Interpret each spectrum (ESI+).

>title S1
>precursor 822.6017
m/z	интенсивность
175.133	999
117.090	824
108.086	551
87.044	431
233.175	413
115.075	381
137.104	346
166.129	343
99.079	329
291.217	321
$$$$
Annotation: Ion formula probably C47H85NO8P+. The call may need more than this one scan. Estimated probability 0.74. Retention time: 8.9 min.
Fragment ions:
  87.044 C4H7O2+
  99.079 C6H11O+
  115.075 C6H11O2+
  117.090 C6H13O2+
  175.133 C9H19O3+
  291.217 C15H31O5+

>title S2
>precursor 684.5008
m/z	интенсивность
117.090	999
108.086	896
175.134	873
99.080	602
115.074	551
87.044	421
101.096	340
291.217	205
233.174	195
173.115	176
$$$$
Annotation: Fragments with one fitting formula: 117.090 C6H13O2+, 101.096 C6H13O+, 99.080 C6H11O+, 87.044 C4H7O2+. Retention time: 9.0 min.

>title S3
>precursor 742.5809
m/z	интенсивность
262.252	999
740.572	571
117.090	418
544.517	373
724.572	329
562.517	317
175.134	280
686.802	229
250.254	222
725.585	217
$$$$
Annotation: Composition C42H80NO9+; not identified further. This scan alone may not settle the call. Retention time: 8.9 min.

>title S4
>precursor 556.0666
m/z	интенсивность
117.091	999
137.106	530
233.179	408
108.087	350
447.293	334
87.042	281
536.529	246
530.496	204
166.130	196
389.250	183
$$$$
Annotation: Fragments with one fitting formula: 117.091 C6H13O2+. Retention time: 9.0 min.

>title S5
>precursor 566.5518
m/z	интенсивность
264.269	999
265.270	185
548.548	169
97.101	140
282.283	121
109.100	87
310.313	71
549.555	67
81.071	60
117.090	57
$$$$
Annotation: Composition C36H72NO3+; not identified further. Retention time: 9.1 min.

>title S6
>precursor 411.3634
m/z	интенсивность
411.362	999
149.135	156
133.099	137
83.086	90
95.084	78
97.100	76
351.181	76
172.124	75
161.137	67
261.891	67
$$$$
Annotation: Ion formula probably C29H47O+. This scan alone may not settle the call. Retention time: 9.1 min.

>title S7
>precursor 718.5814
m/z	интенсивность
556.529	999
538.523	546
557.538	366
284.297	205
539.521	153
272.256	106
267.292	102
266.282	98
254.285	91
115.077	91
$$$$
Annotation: Tentatively the lipid HexCer 34:0;O3 (C40H79NO9, [M+H]+). This scan alone may not settle the call. Estimated probability 0.69. Retention time: 8.9 min.
Fragment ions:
  556.529 C34H70NO4+

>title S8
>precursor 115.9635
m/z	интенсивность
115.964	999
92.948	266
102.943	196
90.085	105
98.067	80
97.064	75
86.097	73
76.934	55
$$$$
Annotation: Reads as inorganic or metal-containing ion. This scan alone may not settle the call. Estimated probability 0.77. Retention time: 9.0 min.

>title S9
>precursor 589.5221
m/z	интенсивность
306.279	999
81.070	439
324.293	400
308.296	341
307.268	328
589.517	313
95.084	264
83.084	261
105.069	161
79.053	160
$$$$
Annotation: Fragments with one fitting formula: 81.070 C6H9+. Retention time: 9.0 min.

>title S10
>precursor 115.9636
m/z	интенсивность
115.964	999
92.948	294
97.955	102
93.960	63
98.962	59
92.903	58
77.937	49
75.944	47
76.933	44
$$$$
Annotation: Reads as inorganic or metal-containing ion. This scan alone may not settle the call. Estimated probability 0.78. Retention time: 9.0 min.

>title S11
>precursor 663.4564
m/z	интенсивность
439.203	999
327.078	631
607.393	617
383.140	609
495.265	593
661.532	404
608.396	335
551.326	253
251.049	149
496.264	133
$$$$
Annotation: Likely Tris(2,4-di-tert-butylphenyl)phosphate, CC(C)(C)c1ccc(OP(=O)(Oc2ccc(C(C)(C)C)cc2C(C)(C)C)Oc2ccc(C(C)(C)C)cc2C(C)(C)C)c(C(C)(C)C)c1 (C42H63O4P, [M+H]+). Estimated probability 0.80. Retention time: 9.1 min.
Structure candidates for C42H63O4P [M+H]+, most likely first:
  Tris(2,4-di-tert-butylphenyl)phosphate, CC(C)(C)c1ccc(OP(=O)(Oc2ccc(C(C)(C)C)cc2C(C)(C)C)Oc2ccc(C(C)(C)C)cc2C(C)(C)C)c(C(C)(C)C)c1 0.80
  not listed 0.20
Fragment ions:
  327.078 C18H16O4P+
  383.140 C22H24O4P+
  439.203 C26H32O4P+
  495.265 C30H40O4P+
  608.396 C38H57O4P+•

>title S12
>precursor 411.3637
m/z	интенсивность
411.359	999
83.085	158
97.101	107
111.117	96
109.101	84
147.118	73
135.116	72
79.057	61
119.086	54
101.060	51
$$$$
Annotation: Ion formula probably C29H47O+. This scan alone may not settle the call. Retention time: 9.1 min.

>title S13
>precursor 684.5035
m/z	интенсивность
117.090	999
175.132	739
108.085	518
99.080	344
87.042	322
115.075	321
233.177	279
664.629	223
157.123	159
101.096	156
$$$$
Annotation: Fragments with one fitting formula: 115.075 C6H11O2+, 101.096 C6H13O+, 99.080 C6H11O+. Retention time: 9.0 min.

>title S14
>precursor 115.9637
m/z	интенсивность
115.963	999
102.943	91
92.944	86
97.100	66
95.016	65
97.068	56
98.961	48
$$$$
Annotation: Reads as inorganic or metal-containing ion. This scan alone may not settle the call. Estimated probability 0.78. Retention time: 8.9 min.

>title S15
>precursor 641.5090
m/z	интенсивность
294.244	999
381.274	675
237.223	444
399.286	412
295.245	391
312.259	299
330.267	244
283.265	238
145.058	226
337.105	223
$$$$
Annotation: Composition C36H69N2O7+; not identified further. This scan alone may not settle the call. Retention time: 9.1 min.

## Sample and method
Organism: Homo sapiens
MS platform: maXis
Sample metadata: recent antibiotic use: <6 months; material: stool; extract: ethanol extraction
Data set: CMI - UVA Fecal Metabolomics 10.11.2018
